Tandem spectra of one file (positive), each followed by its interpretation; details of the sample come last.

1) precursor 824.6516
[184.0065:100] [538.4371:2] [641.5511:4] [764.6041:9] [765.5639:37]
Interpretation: Ion formula probably C48H91NO7P+. A better scan would help confirm this. RT = 23.1 min

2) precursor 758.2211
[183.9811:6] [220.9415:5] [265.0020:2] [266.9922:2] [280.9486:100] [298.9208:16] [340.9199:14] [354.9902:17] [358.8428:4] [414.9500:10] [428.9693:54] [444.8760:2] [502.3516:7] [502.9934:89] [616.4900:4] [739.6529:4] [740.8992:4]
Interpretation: Likely siloxane background ion. A better scan would help confirm this. RT = 22.9 min

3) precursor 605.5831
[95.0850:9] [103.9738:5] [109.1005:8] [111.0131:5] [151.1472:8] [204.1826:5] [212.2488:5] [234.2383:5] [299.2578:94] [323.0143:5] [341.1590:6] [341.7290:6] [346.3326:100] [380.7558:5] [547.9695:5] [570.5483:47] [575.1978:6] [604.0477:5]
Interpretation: Likely inorganic or metal-containing ion. A better scan would help confirm this. RT = 22.6 min

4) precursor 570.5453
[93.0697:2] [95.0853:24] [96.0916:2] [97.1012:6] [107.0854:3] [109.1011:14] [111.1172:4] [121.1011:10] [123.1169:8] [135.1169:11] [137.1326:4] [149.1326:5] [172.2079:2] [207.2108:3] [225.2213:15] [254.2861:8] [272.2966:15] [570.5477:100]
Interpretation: By mass alone: 149.1326 C11H17+, 137.1326 C10H17+, 135.1169 C10H15+, 123.1169 C9H15+, 121.1011 C9H13+, 111.1172 C8H15+, 109.1011 C8H13+, 107.0854 C8H11+, 97.1012 C7H13+, 95.0853 C7H11+, 93.0697 C7H9+. RT = 22.7 min

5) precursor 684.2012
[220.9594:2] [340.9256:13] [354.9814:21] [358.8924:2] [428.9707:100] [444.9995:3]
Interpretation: Likely siloxane background ion. A better scan would help confirm this. RT = 22.0 min

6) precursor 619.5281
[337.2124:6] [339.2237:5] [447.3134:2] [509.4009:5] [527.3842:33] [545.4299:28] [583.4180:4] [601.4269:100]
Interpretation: The ion is C39H71O5+. A better scan would help confirm this. Some main peaks are unassigned, so the spectrum may be mixed. RT = 22.4 min

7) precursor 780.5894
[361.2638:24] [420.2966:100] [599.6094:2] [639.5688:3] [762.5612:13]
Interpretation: Ion formula probably C45H83NO7P+. A better scan would help confirm this. RT = 23.1 min

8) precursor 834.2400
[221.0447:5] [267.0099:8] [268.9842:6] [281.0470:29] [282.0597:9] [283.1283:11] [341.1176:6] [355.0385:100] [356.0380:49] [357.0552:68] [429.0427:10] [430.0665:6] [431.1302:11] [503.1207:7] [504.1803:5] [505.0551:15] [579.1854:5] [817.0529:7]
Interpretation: Likely siloxane background ion. A better scan would help confirm this. RT = 23.5 min

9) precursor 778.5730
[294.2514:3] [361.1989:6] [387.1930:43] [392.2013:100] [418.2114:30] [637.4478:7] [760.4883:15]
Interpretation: The ion is C45H81NO7P+. A better scan would help confirm this. RT = 21.9 min

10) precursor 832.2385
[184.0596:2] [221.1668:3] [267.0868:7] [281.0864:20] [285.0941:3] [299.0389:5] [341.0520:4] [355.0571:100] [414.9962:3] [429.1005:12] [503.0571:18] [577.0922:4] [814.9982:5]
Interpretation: Likely siloxane background ion. A better scan would help confirm this. RT = 23.6 min

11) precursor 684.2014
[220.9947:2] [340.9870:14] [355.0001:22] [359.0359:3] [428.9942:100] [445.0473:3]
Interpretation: Likely siloxane background ion. A better scan would help confirm this. RT = 21.8 min

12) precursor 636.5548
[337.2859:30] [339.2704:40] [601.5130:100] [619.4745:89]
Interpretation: Ion formula probably C39H74NO5+. RT = 22.5 min

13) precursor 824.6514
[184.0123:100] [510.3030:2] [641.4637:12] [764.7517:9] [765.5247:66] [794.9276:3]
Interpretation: Ion formula probably C48H91NO7P+. A better scan would help confirm this. RT = 22.7 min

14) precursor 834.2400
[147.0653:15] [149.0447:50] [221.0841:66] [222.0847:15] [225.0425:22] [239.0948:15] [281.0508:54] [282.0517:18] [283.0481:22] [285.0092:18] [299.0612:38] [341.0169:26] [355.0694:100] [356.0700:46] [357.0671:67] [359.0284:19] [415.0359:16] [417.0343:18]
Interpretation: By mass alone: 149.0447 C5H9O5+, 147.0653 C6H11O4+. RT = 23.4 min

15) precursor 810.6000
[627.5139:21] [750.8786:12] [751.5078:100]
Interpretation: Ion formula probably C46H85NO8P+. RT = 22.0 min

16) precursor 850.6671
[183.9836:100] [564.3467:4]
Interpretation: Ion formula probably C50H93NO7P+. A better scan would help confirm this. Some main peaks are unassigned, so the spectrum may be mixed. RT = 22.9 min

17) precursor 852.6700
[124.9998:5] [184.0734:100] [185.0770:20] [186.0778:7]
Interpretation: A weak lead: PC O-42:5, C50H92NO7P, [M+H]+. The selected precursor is its M+2 isotope peak. RT = 22.9 min

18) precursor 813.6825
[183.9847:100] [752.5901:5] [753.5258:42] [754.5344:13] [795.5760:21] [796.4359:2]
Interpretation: Ion formula probably C47H94N2O6P+. A better scan would help confirm this. Some main peaks are unassigned, so the spectrum may be mixed. RT = 23.6 min

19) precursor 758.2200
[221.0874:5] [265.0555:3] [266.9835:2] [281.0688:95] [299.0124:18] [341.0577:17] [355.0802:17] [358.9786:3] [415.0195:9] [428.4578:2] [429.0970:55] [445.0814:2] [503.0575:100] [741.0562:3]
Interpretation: Likely siloxane background ion. A better scan would help confirm this. RT = 22.6 min

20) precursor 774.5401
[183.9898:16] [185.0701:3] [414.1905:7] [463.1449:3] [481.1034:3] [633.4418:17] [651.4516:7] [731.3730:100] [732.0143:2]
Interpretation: Ion formula probably C43H78NNaO7P+. A better scan would help confirm this. Some main peaks are unassigned, so the spectrum may be mixed. RT = 21.9 min

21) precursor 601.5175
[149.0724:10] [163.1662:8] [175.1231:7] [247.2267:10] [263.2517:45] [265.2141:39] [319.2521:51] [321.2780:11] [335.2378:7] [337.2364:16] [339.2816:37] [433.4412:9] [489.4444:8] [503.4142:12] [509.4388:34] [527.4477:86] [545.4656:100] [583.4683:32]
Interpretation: Ion formula probably C39H69O4+. A better scan would help confirm this. Some main peaks are unassigned, so the spectrum may be mixed. RT = 22.4 min

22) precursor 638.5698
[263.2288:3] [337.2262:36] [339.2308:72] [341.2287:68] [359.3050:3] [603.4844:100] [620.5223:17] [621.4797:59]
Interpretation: Ion formula probably C39H76NO5+. RT = 23.5 min

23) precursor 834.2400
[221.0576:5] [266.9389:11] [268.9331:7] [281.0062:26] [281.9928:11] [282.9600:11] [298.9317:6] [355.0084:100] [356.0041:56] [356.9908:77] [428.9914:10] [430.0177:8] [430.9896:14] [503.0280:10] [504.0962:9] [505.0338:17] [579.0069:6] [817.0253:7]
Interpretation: Likely siloxane background ion. A better scan would help confirm this. RT = 23.4 min

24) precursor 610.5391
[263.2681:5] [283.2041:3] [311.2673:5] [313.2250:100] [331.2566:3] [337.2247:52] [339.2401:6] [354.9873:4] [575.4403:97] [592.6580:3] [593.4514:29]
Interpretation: The ion is C37H72NO5+. A better scan would help confirm this. Some main peaks are unassigned, so the spectrum may be mixed. RT = 22.3 min

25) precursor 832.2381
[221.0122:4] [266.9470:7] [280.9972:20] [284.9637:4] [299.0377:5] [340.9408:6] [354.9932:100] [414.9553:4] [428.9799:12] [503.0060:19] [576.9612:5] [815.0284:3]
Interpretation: Likely siloxane background ion. A better scan would help confirm this. RT = 23.5 min

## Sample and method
Instrument: LTQ Velos ETD
Study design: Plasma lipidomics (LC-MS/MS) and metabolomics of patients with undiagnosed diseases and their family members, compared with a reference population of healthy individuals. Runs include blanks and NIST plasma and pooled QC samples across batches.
Run type: pooled QC
Method: LC-MS/MS lipidomics, positive mode
Title: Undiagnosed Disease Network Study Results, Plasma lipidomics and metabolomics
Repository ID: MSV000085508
